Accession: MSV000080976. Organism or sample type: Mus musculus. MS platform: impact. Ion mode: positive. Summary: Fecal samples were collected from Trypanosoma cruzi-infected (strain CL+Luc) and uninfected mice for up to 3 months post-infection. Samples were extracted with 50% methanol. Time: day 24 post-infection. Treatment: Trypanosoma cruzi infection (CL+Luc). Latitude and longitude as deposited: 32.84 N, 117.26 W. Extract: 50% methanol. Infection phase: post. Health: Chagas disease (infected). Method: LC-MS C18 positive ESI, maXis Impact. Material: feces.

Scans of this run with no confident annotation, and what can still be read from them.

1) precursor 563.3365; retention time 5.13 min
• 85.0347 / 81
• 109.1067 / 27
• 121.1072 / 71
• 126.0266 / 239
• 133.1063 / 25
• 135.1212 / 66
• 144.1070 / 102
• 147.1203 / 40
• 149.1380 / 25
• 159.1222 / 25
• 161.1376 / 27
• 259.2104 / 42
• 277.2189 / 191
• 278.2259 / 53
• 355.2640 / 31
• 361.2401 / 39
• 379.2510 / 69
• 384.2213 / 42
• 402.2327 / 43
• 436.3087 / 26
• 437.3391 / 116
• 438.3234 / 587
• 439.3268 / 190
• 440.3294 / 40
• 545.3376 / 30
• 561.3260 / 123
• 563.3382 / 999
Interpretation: Likely formula C27H50N2O8S ([M+H]+, ion C27H51N2O8S+).
Candidates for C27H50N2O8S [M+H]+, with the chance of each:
C[N+](C)(C)CC(CC(=O)[O-])OC(=O)CCCCCCCC=CCCCCCCCC(=O)NCCS(=O)(=O)O (in silico) 18%
none of these 82%
Fragment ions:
563.3382 C27H51N2O8S+ precursor
437.3391 C25H45N2O4+ loss of C2H6O4S
402.2327 C20H36NO5S+ loss of C7H15NO3
384.2213 C20H34NO4S+ loss of C7H17NO4
361.2401 C19H37O4S+
259.2104 C15H31OS+
161.1376 C9H21S+
159.1222 C9H19S+
147.1203 C8H19S+
133.1063 C7H17S+

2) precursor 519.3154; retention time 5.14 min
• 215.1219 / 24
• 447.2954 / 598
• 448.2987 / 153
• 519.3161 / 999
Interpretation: Best ion formula, uncertain: C24H48NaO10+. Another ion of the same compound would help confirm this.

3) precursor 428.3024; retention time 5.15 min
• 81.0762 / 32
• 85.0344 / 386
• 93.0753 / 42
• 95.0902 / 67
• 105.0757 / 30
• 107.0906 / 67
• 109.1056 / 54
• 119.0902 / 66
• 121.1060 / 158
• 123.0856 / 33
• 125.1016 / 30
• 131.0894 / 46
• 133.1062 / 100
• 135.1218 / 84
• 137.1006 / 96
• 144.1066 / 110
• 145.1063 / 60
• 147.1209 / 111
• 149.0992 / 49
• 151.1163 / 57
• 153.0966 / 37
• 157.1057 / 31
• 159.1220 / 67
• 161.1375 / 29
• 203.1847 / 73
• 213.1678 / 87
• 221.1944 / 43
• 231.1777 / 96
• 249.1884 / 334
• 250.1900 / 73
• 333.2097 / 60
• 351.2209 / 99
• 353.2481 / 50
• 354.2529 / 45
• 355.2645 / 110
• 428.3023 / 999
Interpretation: Best ion formula, uncertain: C23H42NO6+. This scan alone may not settle the call.

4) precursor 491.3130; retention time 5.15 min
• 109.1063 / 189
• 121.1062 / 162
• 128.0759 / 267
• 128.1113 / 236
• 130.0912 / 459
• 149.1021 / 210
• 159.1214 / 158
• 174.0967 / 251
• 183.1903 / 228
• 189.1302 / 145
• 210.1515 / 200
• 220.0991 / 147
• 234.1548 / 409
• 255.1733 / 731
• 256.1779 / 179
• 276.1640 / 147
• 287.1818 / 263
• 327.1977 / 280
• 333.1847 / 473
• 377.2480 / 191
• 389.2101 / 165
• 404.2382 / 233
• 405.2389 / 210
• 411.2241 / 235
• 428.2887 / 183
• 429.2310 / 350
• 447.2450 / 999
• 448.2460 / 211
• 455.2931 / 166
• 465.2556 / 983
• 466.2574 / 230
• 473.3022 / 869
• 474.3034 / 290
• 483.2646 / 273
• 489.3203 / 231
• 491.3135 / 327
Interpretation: Best ion formula, uncertain: C27H43N2O6+. This scan alone may not settle the call.

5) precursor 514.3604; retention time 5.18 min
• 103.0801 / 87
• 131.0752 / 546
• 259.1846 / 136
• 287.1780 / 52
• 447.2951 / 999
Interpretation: Best ion formula, uncertain: C24H52NO10+. This scan alone may not settle the call.
Fragment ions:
447.2951 C23H43O8+ loss of CH9NO2

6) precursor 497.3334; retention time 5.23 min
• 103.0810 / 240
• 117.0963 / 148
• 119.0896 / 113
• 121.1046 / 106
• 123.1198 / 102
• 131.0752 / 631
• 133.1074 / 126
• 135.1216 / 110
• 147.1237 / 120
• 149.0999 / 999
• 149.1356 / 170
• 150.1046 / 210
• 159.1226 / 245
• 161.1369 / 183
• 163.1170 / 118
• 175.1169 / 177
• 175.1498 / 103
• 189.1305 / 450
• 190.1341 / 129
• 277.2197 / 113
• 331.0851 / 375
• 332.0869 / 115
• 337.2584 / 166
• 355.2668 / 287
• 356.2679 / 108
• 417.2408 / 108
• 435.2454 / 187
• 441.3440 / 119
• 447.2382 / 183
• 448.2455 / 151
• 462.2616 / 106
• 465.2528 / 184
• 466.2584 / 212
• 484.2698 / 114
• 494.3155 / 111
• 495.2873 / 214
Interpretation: Best ion formula, uncertain: C24H49O10+. Another ion of the same compound would help confirm this. Some main peaks are unassigned, so the spectrum may be mixed.

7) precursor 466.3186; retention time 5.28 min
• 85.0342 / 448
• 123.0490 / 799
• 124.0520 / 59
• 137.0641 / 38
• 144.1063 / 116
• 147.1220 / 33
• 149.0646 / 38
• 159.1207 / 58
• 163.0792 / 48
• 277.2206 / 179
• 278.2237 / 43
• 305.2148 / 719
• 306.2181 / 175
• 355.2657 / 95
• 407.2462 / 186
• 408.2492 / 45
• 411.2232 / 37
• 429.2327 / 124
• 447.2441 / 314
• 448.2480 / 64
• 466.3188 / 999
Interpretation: The ion is C26H44NO6+.

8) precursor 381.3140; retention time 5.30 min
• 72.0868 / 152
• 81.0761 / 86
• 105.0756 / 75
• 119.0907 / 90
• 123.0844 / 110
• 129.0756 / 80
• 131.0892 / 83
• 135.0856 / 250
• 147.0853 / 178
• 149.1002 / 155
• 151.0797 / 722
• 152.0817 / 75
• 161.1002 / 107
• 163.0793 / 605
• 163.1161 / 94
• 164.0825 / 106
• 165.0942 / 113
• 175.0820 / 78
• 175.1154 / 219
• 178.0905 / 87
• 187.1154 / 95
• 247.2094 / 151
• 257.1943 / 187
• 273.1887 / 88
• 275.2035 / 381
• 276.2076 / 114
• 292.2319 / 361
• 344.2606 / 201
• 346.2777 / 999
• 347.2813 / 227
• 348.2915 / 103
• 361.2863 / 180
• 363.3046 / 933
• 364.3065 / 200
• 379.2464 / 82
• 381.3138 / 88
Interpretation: Best ion formula, uncertain: C22H41N2O3+. This scan alone may not settle the call. Some main peaks are unassigned, so the spectrum may be mixed.

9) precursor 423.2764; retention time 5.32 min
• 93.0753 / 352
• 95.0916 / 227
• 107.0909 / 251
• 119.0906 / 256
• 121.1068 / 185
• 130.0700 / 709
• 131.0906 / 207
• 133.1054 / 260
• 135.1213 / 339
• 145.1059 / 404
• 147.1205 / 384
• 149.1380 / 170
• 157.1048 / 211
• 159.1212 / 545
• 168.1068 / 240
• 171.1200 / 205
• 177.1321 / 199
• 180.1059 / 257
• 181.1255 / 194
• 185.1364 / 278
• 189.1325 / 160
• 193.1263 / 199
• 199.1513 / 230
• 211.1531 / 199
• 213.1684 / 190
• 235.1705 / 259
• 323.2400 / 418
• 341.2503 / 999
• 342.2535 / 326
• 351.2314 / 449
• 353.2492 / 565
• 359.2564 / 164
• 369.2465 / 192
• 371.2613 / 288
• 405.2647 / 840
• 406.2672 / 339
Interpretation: Likely formula C24H38O6 ([M+H]+, ion C24H39O6+). Some main peaks are unassigned, so the spectrum may be mixed.

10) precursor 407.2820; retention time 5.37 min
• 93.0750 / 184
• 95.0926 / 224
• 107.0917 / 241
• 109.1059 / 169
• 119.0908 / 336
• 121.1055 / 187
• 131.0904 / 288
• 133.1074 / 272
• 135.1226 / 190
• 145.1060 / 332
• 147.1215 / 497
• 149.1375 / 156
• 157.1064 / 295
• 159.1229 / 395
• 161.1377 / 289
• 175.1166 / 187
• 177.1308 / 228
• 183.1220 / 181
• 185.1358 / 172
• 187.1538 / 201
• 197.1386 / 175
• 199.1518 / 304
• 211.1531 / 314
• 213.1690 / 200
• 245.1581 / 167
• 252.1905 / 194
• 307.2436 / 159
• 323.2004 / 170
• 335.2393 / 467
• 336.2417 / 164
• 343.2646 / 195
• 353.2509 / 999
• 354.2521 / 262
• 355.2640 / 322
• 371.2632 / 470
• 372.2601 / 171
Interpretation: The ion is C24H39O5+. Some main peaks are unassigned, so the spectrum may be mixed.

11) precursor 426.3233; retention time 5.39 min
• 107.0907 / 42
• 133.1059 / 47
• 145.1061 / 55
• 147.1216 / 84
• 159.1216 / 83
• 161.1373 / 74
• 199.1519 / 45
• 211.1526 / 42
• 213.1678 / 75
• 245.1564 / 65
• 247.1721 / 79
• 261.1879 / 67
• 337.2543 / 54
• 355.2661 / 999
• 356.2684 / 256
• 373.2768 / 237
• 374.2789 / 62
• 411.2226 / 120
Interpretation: Tentatively cholic acid, CC(CCC(=O)O)C1CCC2C3C(O)CC4CC(O)CCC4(C)C3CC(O)C12C or a related isomer (C24H40O5, [M+NH4]+). This scan alone may not settle the call.
Candidates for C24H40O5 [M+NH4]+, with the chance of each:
cholic acid, CC(CCC(=O)O)C1CCC2C3C(O)CC4CC(O)CCC4(C)C3CC(O)C12C 9%
1,3,12-Trihydroxycholan-24-oic acid, CC(CCC(=O)O)C1CCC2C3CCC4CC(O)CC(O)C4(C)C3CC(O)C12C 5%
CC(CCC(=O)O)C1CC(O)C2C3CCC4CC(O)CCC4(C)C3C(O)CC12C 3%
none of these 83%
Fragment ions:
373.2768 C24H37O3+ loss of 2 H2O + NH3
355.2661 C24H35O2+ loss of H9NO3
337.2543 C24H33O+ loss of H11NO4

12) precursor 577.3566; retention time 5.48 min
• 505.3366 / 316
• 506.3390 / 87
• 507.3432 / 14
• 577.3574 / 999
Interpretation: Likely formula C27H54O11 ([M+Na]+, ion C27H54NaO11+). Another ion of the same compound would help confirm this.

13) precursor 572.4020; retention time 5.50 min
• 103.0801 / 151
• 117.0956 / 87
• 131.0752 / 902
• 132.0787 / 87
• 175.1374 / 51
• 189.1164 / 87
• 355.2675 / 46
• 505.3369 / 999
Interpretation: The ion is C27H58NO11+. This scan alone may not settle the call.
Fragment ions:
505.3369 C26H49O9+ loss of CH9NO2

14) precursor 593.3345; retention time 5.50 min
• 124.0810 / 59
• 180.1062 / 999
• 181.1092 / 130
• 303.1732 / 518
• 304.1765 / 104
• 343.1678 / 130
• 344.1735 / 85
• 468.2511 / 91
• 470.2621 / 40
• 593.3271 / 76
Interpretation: The ion is C33H45N4O6+.

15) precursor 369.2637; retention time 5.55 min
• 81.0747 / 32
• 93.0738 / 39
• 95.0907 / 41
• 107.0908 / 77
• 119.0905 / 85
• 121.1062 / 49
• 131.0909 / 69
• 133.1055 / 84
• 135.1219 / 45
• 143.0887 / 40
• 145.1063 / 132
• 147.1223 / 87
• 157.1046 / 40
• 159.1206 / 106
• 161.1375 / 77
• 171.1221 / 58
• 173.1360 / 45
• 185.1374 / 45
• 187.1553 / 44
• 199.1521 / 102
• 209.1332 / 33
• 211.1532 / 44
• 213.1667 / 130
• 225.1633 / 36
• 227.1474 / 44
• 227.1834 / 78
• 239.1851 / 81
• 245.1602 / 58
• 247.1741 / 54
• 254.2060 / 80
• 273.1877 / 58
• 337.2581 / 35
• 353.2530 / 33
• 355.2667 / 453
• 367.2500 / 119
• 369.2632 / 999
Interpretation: Best ion formula, uncertain: C21H37O5+. Another ion of the same compound would help confirm this.

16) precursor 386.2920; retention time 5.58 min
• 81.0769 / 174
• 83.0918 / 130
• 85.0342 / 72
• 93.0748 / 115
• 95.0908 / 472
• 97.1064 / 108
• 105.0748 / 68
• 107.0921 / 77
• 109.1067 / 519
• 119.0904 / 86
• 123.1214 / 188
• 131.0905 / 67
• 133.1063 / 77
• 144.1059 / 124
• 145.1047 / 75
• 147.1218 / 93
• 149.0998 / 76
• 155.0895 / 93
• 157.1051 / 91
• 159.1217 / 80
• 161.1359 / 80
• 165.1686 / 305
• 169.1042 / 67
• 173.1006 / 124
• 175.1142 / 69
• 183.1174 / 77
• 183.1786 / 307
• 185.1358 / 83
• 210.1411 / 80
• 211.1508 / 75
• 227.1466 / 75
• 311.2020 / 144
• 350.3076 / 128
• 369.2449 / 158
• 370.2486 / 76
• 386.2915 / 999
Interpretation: Best ion formula, uncertain: C21H40NO5+. This scan alone may not settle the call. Some main peaks are unassigned, so the spectrum may be mixed.
